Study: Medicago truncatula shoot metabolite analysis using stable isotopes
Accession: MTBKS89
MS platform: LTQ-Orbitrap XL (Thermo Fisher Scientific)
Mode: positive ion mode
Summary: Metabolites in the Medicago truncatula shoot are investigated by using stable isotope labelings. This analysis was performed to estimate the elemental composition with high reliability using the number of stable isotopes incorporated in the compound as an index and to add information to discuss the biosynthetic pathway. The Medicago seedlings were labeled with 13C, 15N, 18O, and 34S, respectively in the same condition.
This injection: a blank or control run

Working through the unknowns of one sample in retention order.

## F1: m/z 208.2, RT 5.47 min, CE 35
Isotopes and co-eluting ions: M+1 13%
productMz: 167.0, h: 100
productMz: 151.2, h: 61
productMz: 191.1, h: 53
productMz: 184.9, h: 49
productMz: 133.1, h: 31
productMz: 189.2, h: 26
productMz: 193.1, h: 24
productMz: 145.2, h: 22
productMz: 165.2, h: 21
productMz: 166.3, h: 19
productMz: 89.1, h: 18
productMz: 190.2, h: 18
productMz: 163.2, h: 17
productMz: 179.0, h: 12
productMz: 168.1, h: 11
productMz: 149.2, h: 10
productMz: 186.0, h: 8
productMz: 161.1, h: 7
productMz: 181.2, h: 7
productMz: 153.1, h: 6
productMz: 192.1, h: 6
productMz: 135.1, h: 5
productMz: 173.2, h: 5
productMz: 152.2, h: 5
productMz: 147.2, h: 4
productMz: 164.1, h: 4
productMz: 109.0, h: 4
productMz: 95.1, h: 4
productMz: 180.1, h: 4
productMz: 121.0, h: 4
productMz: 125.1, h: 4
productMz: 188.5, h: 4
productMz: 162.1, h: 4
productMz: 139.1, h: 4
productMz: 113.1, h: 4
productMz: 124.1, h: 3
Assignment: Best ion formula, uncertain: C10H26NO3+. The call may need more than this one scan.

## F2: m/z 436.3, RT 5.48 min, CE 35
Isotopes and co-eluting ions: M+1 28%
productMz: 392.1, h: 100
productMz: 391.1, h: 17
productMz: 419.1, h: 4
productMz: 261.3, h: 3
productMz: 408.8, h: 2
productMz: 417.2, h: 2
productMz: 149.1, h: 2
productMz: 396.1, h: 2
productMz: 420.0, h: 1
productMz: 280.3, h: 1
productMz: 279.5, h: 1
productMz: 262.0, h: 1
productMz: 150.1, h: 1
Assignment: Best ion formula, uncertain: C26H46NO4+. The call may need more than this one scan.

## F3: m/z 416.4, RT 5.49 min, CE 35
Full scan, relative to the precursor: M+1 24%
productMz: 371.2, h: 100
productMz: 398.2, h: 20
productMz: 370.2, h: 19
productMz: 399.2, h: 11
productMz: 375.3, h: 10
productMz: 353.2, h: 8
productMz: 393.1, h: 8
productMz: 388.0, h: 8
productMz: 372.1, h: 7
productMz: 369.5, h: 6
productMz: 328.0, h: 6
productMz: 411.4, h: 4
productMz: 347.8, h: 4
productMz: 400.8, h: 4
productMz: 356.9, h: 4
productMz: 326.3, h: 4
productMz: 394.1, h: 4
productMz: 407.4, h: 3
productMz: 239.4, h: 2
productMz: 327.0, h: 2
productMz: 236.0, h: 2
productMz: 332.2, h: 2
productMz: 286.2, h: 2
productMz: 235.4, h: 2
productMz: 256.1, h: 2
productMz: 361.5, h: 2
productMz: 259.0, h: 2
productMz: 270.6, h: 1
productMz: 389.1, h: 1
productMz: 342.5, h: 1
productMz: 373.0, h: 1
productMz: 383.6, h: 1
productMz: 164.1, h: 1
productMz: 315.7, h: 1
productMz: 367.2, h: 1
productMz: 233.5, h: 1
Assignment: Best ion formula, uncertain: C24H50NO4+. The call may need more than this one scan.
